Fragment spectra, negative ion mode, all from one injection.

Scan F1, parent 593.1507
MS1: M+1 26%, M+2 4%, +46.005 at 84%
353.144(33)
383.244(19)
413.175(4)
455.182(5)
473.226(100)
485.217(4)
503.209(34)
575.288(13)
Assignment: Tentative composition C27H29O15-. This scan alone may not settle the call. Much of the strong signal is not assigned to this ion. RT = 36.7 min Collision energy 35.

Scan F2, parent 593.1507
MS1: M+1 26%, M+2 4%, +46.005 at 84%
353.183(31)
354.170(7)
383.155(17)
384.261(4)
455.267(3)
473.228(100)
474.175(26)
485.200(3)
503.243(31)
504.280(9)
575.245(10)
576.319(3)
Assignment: Tentative composition C27H29O15-. This scan alone may not settle the call. Much of the strong signal is not assigned to this ion. RT = 36.7 min Collision energy 35.

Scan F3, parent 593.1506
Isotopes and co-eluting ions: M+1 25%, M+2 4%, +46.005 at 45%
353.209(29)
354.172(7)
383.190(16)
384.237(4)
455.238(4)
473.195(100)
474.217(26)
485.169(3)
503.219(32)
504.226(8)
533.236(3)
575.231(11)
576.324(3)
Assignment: Tentative composition C27H29O15-. This scan alone may not settle the call. Much of the strong signal is not assigned to this ion. RT = 36.7 min Collision energy 35.

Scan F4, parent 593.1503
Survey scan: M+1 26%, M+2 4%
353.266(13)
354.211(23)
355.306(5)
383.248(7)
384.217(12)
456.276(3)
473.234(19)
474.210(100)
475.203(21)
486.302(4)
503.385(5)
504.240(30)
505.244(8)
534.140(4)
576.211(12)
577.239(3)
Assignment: Tentative composition C27H29O15-. This scan alone may not settle the call. Much of the strong signal is not assigned to this ion. RT = 36.8 min Collision energy 35.

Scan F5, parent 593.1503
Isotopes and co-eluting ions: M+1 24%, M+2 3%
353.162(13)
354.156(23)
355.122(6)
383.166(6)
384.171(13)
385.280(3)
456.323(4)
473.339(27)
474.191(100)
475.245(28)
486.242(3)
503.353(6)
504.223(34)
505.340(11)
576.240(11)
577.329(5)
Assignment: Tentative composition C27H29O15-. This scan alone may not settle the call. Much of the strong signal is not assigned to this ion. RT = 36.8 min Collision energy 35.

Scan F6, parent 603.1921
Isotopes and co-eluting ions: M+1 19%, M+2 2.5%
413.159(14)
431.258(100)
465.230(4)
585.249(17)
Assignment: Candidate ion formulas, none certain: C30H37O9P2- (score 0.21, explains 82%). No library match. RT = 36.8 min Collision energy 35.

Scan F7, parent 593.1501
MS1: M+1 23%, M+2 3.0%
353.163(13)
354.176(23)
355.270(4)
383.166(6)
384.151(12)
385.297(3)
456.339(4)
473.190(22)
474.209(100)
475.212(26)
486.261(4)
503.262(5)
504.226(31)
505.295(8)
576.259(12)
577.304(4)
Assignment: Tentative composition C27H29O15-. This scan alone may not settle the call. Much of the strong signal is not assigned to this ion. RT = 36.9 min Collision energy 35.

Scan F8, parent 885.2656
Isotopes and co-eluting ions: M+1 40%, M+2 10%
353.072(100) [C12H17O12-]
487.238(4)
531.168(5)
838.118(8)
839.198(14)
841.379(6)
866.387(5)
867.282(4)
Assignment: Tentative composition C39H49O23-. Estimated probability 0.56. RT = 36.9 min Collision energy 35.

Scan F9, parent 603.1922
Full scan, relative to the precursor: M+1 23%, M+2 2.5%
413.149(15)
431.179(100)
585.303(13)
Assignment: Candidate ion formulas, none certain: C20H36N4O15P- (score 0.67, explains 77%). If right, neutral C20H37N4O15P, [M-H]-. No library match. RT = 36.9 min Collision energy 35.

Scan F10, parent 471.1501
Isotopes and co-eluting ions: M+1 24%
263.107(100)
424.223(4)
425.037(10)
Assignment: Candidate ion formulas, none certain: C21H27O12- (score 0.84, explains 58%). If right, neutral C21H28O12, [M-H]-. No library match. RT = 37.0 min Collision energy 35.

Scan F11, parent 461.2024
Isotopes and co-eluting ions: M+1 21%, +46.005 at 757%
161.066(3)
191.089(12)
233.076(23)
263.165(5) [C16H23O3-]
293.139(100) [C16H21O5-]
443.164(13)
Assignment: Tentative composition C21H33O11-. Estimated probability 0.68. RT = 37.0 min Collision energy 35.

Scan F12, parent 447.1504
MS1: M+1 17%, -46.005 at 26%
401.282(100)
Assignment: Tentative composition C19H27O12-. This scan alone may not settle the call. Much of the strong signal is not assigned to this ion. RT = 37.0 min Collision energy 35.

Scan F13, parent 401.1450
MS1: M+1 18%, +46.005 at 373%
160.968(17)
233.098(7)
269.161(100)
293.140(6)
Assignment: Ion formula C18H25O10-; adduct and structure open. This scan alone may not settle the call. Much of the strong signal is not assigned to this ion. RT = 37.1 min Collision energy 35.

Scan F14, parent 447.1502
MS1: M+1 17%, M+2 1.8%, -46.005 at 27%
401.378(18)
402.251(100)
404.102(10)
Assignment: Tentative composition C19H27O12-. This scan alone may not settle the call. Much of the strong signal is not assigned to this ion. RT = 37.1 min Collision energy 35.

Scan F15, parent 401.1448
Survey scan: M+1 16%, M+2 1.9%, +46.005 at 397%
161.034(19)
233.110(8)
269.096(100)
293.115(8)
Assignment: Ion formula C18H25O10-; adduct and structure open. This scan alone may not settle the call. Much of the strong signal is not assigned to this ion. RT = 37.1 min Collision energy 35.

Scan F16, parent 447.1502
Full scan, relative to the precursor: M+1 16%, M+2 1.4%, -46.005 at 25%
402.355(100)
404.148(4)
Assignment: Tentative composition C19H27O12-. This scan alone may not settle the call. Much of the strong signal is not assigned to this ion. RT = 37.1 min Collision energy 35.

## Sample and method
Listed for the study as a whole: Petroselinum crispum, blank sample
Mass spectrometer: LTQ-FT (Thermo Fisher Scientific)
Run details: tissue: shoot; cultivar: Paramount; organism: Petroselinum crispum; treatment: cultivation shelf grown, 34S labeled
Data set: LC-MS analysis of parsley
Accession: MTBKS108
